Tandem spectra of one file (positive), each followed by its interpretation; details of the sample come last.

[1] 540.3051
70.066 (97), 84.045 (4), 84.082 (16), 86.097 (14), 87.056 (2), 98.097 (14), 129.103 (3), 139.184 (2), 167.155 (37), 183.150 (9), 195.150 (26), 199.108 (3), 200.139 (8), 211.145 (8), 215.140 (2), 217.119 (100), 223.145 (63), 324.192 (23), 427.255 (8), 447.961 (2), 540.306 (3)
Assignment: By mass alone: 167.155 C10H19N2+, 98.097 C6H12N+, 86.097 C5H12N+. RT 393 s.

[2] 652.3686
70.066 (65, C4H8N+), 72.082 (7, C4H10N+), 86.097 (9, C5H12N+), 130.050 (5, C5H8NO3+), 147.077 (30, C5H11N2O3+), 169.134 (27, C9H17N2O+), 185.166 (8, C10H21N2O+), 197.129 (13, C10H17N2O2+), 208.109 (6, C10H14N3O2+), 211.144 (4), 213.160 (13, C11H21N2O2+), 217.119 (13, C9H17N2O4+), 227.103 (8, C10H15N2O4+), 244.130 (100, C10H18N3O4+), 276.171 (4), 310.214 (8, C16H28N3O3+), 314.172 (21, C14H24N3O5+), 409.282 (4), 440.251 (8, C20H34N5O6+)
Assignment: C30H50N7O9+; most likely C30H49N7O9 as [M+H]+. No structure assigned. Estimated probability 0.88. RT 394 s.

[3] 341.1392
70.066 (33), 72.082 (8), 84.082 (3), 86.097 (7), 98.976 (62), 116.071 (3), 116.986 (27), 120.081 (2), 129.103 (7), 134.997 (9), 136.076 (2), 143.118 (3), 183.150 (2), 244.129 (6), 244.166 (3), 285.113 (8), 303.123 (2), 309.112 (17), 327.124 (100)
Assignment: Losses from the precursor: CH4O to 309.112. By mass alone: 129.103 C6H13N2O+, 86.097 C5H12N+. RT 394 s.

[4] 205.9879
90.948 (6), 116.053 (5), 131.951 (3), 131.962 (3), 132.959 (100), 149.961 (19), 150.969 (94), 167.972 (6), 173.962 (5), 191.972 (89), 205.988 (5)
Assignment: Reads as inorganic or metal-containing ion. Estimated probability 0.80. RT 395 s.

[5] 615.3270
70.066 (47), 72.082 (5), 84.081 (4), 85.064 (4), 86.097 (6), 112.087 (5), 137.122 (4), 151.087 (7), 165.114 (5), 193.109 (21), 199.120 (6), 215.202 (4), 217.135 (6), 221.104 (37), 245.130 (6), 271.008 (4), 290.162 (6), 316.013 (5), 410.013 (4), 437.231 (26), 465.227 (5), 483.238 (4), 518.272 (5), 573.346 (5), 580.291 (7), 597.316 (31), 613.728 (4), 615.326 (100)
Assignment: Losses from the precursor: H2O to 597.316, H2O + NH3 to 580.291. By mass alone: 165.114 C8H13N4+, 151.087 C8H11N2O+, 112.087 C5H10N3+, 84.081 C5H10N+. RT 395 s.

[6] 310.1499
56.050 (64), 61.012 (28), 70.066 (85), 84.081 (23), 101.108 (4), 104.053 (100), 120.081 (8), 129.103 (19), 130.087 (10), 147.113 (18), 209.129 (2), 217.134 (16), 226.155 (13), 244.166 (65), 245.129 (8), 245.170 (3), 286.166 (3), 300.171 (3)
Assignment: By mass alone: 147.113 C6H15N2O2+, 130.087 C6H12NO2+, 129.103 C6H13N2O+, 84.081 C5H10N+. RT 395 s.

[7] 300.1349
70.066 (35, C4H8N+), 86.097 (7, C5H12N+), 113.071 (5, C5H9N2O+), 116.071 (3), 120.081 (5, C8H10N+), 125.071 (3), 130.066 (7, C9H8N+), 139.087 (24, C7H11N2O+), 146.060 (9, C9H8NO+), 150.079 (4), 155.082 (25, C7H11N2O2+), 157.076 (29, C10H9N2+), 158.061 (7, C10H8NO+), 167.082 (20, C8H11N2O2+), 175.087 (38, C10H11N2O+), 179.082 (13, C9H11N2O2+), 185.071 (14, C11H9N2O+), 207.077 (2), 254.129 (26, C15H16N3O+ loss of CH2O2), 272.140 (4), 282.124 (100, C16H16N3O2+ loss of H2O), 300.135 (72, precursor)
Assignment: [M+H]+ of C16H17N3O3; a weak lead is O=C1C2CC3(O)c4ccccc4NC3N2C(=O)C2CCCN12 or something close to it. Estimated probability 0.53. RT 396 s.
Possible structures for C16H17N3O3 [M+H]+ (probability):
  O=C1C2CC3(O)c4ccccc4NC3N2C(=O)C2CCCN12: 53%
  not listed: 47%

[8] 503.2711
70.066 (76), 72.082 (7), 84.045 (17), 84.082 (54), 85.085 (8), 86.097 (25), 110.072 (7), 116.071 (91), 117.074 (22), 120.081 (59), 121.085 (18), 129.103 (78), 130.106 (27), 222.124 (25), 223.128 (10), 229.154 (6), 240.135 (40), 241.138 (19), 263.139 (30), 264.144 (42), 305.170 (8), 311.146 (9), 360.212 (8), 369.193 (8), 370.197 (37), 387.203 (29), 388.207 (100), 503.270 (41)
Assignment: By mass alone: 129.103 C6H13N2O+, 120.081 C8H10N+, 116.071 C5H10NO2+, 110.072 C5H8N3+, 86.097 C5H12N+, 84.082 C5H10N+, 84.045 C4H6NO+. RT 397 s.

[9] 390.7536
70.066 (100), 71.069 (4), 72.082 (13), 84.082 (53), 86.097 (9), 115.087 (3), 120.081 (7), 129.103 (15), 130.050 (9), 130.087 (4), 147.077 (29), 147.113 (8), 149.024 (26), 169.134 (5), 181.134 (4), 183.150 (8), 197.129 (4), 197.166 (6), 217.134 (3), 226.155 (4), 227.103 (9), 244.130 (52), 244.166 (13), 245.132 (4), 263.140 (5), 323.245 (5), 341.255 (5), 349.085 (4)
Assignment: By mass alone: 169.134 C9H17N2O+, 147.113 C6H15N2O2+, 147.077 C5H11N2O3+, 130.050 C5H8NO3+, 129.103 C6H13N2O+, 120.081 C8H10N+, 86.097 C5H12N+, 84.082 C5H10N+. RT 397 s.

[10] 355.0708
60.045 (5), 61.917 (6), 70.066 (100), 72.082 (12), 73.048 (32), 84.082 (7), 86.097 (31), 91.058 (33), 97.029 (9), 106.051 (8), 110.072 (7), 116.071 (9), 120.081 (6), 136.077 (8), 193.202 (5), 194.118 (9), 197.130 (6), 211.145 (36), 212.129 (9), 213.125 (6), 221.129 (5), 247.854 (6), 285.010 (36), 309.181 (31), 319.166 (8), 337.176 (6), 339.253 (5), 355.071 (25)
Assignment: Reads as siloxane background ion. Estimated probability 0.95. RT 398 s.

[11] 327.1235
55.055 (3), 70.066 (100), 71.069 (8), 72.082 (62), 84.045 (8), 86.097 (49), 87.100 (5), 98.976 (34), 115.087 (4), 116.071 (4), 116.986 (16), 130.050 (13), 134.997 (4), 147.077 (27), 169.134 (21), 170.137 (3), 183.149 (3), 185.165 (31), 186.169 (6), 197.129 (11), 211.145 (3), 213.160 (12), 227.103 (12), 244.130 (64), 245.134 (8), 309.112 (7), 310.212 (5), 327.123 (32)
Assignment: By mass alone: 169.134 C9H17N2O+, 147.077 C5H11N2O3+, 130.050 C5H8NO3+, 86.097 C5H12N+, 84.045 C4H6NO+. RT 400 s.

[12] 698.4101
70.066 (100, C4H8N+), 72.082 (6, C4H10N+), 86.097 (9, C5H12N+), 143.118 (9, C7H15N2O+), 155.082 (2), 171.113 (11, C8H15N2O2+), 173.093 (2), 181.097 (3), 183.150 (74, C10H19N2O+), 199.108 (13, C9H15N2O3+), 211.145 (63, C11H19N2O2+), 215.140 (14, C10H19N2O3+), 217.119 (69, C9H17N2O4+), 228.171 (4, C11H22N3O2+), 257.113 (2), 268.166 (19, C13H22N3O3+), 294.182 (21, C15H24N3O3+), 300.156 (6, C13H22N3O5+), 312.192 (79, C15H26N3O4+), 318.167 (30, C13H24N3O6+), 365.219 (4, C17H33O8+), 381.250 (5), 383.230 (16), 454.304 (3), 464.288 (5), 482.299 (24), 510.294 (5, C24H40N5O7+), 528.304 (38, C24H42N5O8+)
Assignment: C32H56N7O10+; most likely C32H55N7O10 as [M+H]+. No structure assigned. Estimated probability 0.84. RT 400 s.

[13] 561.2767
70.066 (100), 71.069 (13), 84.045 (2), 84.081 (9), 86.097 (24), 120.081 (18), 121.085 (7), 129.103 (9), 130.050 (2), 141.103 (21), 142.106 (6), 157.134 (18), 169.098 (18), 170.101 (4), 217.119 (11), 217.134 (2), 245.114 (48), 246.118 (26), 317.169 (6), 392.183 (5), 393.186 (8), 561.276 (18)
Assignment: [M+H]+ of C27H37N5O8; a weak lead is CC(N)C(=O)N1CCCC1C(=O)NC(Cc1ccccc1)C(=O)N1CCCC1C(=O)NC(CCC(=O)O)C(=O)O or something close to it. What was isolated is the M+1 isotope of that ion. Estimated probability 0.55. RT 402 s.

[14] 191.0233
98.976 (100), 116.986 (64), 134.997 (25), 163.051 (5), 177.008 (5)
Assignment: Likely calcium adduct ion: CaC5H11O5+. Estimated probability 0.88. RT 402 s.

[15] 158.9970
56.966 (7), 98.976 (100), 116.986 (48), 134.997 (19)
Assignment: Reads as inorganic or metal-containing ion. Estimated probability 0.80. RT 402 s.

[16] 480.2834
70.066 (98, C4H8N+), 86.097 (13, C5H12N+), 110.072 (12, C5H8N3+), 116.071 (9, C5H10NO2+), 127.087 (17, C6H11N2O+), 129.103 (2), 155.082 (100, C7H11N2O2+), 178.134 (2), 179.138 (2), 183.150 (93, C10H19N2O+), 211.145 (12, C11H19N2O2+), 223.156 (10), 224.159 (8), 229.156 (9, C11H21N2O3+), 240.171 (20, C12H22N3O2+), 251.151 (12, C12H19N4O2+), 252.135 (35, C12H18N3O3+), 252.154 (9), 268.166 (5, C13H22N3O3+), 326.208 (2), 337.224 (78, C17H29N4O3+), 365.219 (70, C18H29N4O4+), 480.283 (26, precursor)
Assignment: [M+H]+ of C23H37N5O6; a weak lead is CCC(C)C(NC(=O)C1CCCN1C(=O)CNC(=O)C1CCCN1)C(=O)N1CCCC1C(=O)O or something close to it. Likely class: Polypeptides. Estimated probability 0.56. RT 403 s.
Possible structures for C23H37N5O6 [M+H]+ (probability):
  CCC(C)C(NC(=O)C1CCCN1C(=O)CNC(=O)C1CCCN1)C(=O)N1CCCC1C(=O)O: 56%
  CC(C)CC(NC(=O)C1CCCN1C(=O)CNC(=O)C1CCCN1)C(=O)N1CCCC1C(=O)O (in silico): 3%
  not listed: 41%

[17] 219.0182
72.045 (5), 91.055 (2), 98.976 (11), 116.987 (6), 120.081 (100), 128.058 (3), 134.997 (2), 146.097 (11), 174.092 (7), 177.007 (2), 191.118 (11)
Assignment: Unassigned. RT 403 s.

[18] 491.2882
70.066 (88, C4H8N+), 72.082 (4, C4H10N+), 104.053 (5), 116.071 (6, C5H10NO2+), 120.081 (6, C8H10N+), 136.076 (20, C8H10NO+), 183.149 (3), 213.124 (12, C10H17N2O3+), 217.134 (4), 229.155 (100, C11H21N2O3+), 235.145 (9, C13H19N2O2+), 245.129 (3), 263.140 (8, C14H19N2O3+), 376.170 (4)
Assignment: C25H39N4O6+; most likely C25H38N4O6 as [M+H]+. No structure assigned. Estimated probability 0.88. RT 404 s.
Possible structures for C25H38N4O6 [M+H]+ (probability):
  tyrosyl-l-valyl-l-prolyl-l-leucine, CC(C)CC(NC(=O)C1CCCN1C(=O)C(NC(=O)C(N)Cc1ccc(O)cc1)C(C)C)C(=O)O: 18%
  CCC(C)C(NC(=O)C1CCCN1C(=O)C(NC(=O)C(N)Cc1ccc(O)cc1)C(C)C)C(=O)O (in silico): 3%
  not listed: 79%

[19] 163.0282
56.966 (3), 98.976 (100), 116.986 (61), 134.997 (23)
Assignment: Reads as inorganic or metal-containing ion. Estimated probability 0.80. RT 404 s.

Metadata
Source: Pseudomonas frederiksbergensis
Instrument: Q Exactive
Preparation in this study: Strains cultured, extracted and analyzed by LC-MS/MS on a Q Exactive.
This injection: strain: OS210
Study: Tiny Earth JGI strains Batch 1
Accession: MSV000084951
